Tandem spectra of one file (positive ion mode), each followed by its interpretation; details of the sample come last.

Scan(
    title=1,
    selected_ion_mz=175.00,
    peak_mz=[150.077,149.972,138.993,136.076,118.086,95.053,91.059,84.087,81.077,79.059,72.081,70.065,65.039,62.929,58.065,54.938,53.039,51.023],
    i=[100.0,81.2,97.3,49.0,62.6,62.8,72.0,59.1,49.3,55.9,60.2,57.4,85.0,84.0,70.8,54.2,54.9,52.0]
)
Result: Reads as inorganic or metal-containing ion. A better scan would help confirm this. tR 432 s.

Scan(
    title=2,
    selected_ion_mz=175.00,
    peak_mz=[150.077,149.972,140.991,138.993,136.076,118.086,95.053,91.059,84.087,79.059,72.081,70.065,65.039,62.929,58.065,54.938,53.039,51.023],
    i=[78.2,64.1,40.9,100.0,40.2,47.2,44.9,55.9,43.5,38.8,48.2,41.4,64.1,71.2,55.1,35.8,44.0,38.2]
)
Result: Reads as inorganic or metal-containing ion. A better scan would help confirm this. tR 433 s.

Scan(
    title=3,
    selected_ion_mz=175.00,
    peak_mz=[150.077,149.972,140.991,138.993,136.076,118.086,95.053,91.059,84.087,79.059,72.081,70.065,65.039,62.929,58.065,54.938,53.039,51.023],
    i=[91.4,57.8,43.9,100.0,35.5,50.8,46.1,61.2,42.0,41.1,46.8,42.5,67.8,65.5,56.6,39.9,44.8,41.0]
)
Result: Reads as inorganic or metal-containing ion. A better scan would help confirm this. tR 434 s.

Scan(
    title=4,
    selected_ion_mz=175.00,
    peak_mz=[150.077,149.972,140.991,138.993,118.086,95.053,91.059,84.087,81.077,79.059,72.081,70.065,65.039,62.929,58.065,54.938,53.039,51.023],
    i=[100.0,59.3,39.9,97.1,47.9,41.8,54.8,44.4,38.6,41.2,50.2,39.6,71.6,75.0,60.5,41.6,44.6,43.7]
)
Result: Reads as inorganic or metal-containing ion. A better scan would help confirm this. tR 434 s.

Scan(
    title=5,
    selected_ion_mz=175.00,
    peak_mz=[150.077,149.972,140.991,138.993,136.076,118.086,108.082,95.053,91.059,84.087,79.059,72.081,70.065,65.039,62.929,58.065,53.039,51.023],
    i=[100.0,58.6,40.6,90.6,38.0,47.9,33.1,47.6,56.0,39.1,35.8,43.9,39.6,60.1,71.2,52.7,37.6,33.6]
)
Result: Reads as inorganic or metal-containing ion. A better scan would help confirm this. tR 435 s.

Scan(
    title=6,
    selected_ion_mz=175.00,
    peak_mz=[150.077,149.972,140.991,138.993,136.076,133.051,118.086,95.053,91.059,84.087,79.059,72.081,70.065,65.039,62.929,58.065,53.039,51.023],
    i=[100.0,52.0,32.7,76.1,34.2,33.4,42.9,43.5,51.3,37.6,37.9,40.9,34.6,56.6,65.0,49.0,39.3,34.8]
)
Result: Reads as inorganic or metal-containing ion. A better scan would help confirm this. tR 436 s.

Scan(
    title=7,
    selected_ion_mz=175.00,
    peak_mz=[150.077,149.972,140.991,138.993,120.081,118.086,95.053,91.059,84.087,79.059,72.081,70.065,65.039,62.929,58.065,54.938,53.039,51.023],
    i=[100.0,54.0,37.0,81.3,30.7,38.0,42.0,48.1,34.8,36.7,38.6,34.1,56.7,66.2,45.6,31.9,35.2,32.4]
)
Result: Reads as inorganic or metal-containing ion. A better scan would help confirm this. tR 436 s.

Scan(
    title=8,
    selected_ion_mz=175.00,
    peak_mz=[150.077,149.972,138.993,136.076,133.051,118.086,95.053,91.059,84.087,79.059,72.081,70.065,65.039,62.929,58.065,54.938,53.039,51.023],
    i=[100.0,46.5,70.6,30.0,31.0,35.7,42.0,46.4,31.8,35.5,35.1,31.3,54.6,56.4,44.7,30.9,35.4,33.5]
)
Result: Reads as inorganic or metal-containing ion. A better scan would help confirm this. tR 437 s.

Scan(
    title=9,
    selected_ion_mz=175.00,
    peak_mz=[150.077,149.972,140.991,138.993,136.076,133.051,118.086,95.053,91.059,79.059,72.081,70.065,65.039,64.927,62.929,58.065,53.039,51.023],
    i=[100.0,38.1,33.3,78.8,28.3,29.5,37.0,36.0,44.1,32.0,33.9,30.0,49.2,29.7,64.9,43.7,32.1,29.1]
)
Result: Reads as inorganic or metal-containing ion. A better scan would help confirm this. tR 437 s.

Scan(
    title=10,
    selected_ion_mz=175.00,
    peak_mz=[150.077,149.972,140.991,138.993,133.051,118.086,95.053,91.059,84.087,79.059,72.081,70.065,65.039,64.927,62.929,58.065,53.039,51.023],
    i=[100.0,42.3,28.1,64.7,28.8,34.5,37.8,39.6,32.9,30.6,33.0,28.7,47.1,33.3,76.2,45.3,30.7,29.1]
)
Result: Reads as inorganic or metal-containing ion. A better scan would help confirm this. tR 438 s.

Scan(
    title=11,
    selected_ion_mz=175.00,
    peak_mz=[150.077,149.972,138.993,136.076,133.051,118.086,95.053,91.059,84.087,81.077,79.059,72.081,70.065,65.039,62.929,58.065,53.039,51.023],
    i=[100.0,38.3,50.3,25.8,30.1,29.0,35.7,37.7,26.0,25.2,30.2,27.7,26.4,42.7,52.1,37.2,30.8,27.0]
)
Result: Reads as inorganic or metal-containing ion. A better scan would help confirm this. tR 439 s.

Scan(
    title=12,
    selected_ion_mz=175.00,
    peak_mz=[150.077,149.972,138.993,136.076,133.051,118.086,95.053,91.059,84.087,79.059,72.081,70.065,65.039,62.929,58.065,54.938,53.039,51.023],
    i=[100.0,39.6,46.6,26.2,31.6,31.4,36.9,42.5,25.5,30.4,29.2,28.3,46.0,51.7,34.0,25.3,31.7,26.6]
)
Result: Reads as inorganic or metal-containing ion. A better scan would help confirm this. tR 439 s.

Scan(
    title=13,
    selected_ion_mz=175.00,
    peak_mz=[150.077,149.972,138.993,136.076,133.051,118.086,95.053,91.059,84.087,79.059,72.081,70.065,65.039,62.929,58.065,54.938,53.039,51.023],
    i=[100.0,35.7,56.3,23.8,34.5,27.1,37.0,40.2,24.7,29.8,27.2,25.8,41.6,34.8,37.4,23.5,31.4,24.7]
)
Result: Reads as inorganic or metal-containing ion. A better scan would help confirm this. tR 440 s.

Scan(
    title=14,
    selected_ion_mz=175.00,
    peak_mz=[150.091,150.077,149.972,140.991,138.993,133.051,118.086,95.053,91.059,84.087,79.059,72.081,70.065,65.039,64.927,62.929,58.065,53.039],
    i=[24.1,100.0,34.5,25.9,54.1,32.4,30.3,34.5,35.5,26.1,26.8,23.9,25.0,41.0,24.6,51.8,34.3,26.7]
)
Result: Reads as inorganic or metal-containing ion. A better scan would help confirm this. tR 440 s.

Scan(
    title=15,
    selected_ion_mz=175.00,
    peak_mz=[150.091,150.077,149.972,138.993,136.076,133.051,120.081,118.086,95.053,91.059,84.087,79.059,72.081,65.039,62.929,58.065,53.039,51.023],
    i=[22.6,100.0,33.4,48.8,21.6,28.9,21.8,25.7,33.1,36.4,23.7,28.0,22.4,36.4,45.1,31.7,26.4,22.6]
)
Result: Reads as inorganic or metal-containing ion. A better scan would help confirm this. tR 441 s.

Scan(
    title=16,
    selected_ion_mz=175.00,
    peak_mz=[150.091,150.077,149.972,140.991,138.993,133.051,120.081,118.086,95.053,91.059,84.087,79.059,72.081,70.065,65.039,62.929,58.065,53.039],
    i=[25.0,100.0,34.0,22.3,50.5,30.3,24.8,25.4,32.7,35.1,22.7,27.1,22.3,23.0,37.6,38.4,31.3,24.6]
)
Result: Reads as inorganic or metal-containing ion. A better scan would help confirm this. tR 442 s.

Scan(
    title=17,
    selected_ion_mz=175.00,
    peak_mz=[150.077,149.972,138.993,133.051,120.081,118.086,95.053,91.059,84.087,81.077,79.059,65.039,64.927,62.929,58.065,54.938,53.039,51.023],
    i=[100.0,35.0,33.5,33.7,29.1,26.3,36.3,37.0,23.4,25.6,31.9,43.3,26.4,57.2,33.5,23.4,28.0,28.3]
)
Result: Reads as inorganic or metal-containing ion. A better scan would help confirm this. tR 442 s.

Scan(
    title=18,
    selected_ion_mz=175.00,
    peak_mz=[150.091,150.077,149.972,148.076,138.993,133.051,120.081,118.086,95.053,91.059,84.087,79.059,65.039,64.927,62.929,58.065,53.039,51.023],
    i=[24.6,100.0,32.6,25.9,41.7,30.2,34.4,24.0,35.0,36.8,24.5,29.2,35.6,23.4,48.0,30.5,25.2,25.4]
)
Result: Reads as inorganic or metal-containing ion. A better scan would help confirm this. tR 443 s.

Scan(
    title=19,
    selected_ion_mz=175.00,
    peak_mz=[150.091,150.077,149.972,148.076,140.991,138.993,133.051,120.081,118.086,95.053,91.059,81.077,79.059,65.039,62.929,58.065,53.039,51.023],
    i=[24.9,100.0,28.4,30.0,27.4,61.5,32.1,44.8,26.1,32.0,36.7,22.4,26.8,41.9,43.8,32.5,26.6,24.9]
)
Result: Reads as inorganic or metal-containing ion. A better scan would help confirm this. tR 443 s.

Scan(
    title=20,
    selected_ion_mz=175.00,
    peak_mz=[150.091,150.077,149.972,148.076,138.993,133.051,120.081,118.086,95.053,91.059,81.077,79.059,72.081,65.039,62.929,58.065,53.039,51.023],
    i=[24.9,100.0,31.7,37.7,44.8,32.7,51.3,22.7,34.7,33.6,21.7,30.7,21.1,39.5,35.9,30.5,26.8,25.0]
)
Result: Reads as inorganic or metal-containing ion. A better scan would help confirm this. tR 444 s.

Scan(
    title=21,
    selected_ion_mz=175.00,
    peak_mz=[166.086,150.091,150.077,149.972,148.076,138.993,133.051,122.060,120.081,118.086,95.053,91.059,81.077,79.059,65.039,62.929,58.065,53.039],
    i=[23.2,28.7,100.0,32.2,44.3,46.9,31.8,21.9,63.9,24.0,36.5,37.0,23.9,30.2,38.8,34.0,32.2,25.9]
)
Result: Reads as inorganic or metal-containing ion. A better scan would help confirm this. tR 445 s.

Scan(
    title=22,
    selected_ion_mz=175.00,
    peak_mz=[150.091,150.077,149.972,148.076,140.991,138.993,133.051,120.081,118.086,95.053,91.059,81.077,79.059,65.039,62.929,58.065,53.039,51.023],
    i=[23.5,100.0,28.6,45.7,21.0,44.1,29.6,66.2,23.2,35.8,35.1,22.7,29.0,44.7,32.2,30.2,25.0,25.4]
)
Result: Reads as inorganic or metal-containing ion. A better scan would help confirm this. tR 445 s.

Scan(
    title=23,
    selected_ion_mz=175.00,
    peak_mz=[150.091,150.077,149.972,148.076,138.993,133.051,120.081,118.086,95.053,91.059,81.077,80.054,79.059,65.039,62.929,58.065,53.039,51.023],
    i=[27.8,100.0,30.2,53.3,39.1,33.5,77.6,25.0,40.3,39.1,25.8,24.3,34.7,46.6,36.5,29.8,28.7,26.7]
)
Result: Reads as inorganic or metal-containing ion. A better scan would help confirm this. tR 446 s.

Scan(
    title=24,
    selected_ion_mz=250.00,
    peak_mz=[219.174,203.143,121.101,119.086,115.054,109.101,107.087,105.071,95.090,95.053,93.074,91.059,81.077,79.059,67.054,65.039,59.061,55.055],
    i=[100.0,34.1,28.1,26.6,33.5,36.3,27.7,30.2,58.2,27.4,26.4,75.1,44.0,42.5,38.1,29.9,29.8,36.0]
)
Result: Reads as siloxane background ion. A better scan would help confirm this. tR 881 s.

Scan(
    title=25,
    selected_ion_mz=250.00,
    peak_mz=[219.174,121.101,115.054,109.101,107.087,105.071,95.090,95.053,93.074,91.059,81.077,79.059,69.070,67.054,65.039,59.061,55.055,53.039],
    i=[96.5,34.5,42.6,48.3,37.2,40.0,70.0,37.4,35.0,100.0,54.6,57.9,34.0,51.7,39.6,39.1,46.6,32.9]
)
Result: Reads as siloxane background ion. A better scan would help confirm this. tR 882 s.

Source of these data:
Organism listed for the study: Air samples (PM2.5)
Acquired on: Q Exactive HF-X
Material: PM2.5 air particulate
Extract: water (water-soluble organic compounds)
Dataset: MCOH LC-Orbitrap HRMS ESI+ WSOC Dataset
